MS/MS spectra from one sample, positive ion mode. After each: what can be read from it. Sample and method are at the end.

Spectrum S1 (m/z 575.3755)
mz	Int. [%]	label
86.097	20	C5H12N+
120.079	21	C8H10N+
171.111	40	C8H15N2O2+
175.107	54	C7H15N2O3+
198.120	13
217.135	56
226.120	27
244.139	14	C9H18N5O3+
245.129	47
288.189	37
331.161	58	C13H23N4O6+
350.206	15
428.212	100
429.211	24
-> Tentative composition C26H51N6O8+. (p = 0.82). Retention 138 s.

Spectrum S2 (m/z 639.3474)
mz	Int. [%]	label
132.078	16
197.126	11
201.138	100	C13H17N2+
229.133	73	C14H17N2O+
229.153	48	C11H21N2O3+
230.136	12
244.128	17	C10H18N3O4+
257.128	83	C15H17N2O2+
258.132	22
298.174	11	C14H24N3O4+
395.229	34
411.201	24	C22H27N4O4+
542.298	17
639.350	42	precursor
-> Ion C33H47N6O7+, likely [M+H]+ of C33H46N6O7; structure open. (p = 0.77). Retention 275 s.

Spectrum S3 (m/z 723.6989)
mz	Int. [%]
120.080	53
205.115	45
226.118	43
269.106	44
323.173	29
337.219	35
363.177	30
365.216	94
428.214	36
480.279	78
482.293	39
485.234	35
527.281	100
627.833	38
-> Small ions: 120.080 C8H10N+. Formula: undetermined. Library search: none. Retention 276 s.

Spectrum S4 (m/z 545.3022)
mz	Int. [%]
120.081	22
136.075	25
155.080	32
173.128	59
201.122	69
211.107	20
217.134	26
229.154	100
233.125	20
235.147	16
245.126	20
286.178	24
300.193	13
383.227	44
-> Small ions: 120.081 C8H10N+. Ranked ion formulas (unconfirmed): C24H46N2NaO10+ (94% of fragment height). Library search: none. Retention 322 s.

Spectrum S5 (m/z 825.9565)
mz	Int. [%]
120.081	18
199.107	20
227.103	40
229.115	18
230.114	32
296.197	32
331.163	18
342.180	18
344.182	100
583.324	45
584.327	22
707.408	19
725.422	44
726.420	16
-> Small ions: 120.081 C8H10N+. Formula: undetermined. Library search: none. Retention 323 s.

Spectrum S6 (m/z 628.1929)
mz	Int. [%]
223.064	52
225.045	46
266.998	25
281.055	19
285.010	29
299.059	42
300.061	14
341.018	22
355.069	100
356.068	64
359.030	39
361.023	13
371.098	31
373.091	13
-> Reads as siloxane background ion. (p = 0.95). Retention 407 s.

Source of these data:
Species: Staphylococcus aureus
MS platform: impact
Run details: strain: TCH1516; medium: RPMI + 10% LB; method: positive polarity, MS2; time: 1.0 h
Data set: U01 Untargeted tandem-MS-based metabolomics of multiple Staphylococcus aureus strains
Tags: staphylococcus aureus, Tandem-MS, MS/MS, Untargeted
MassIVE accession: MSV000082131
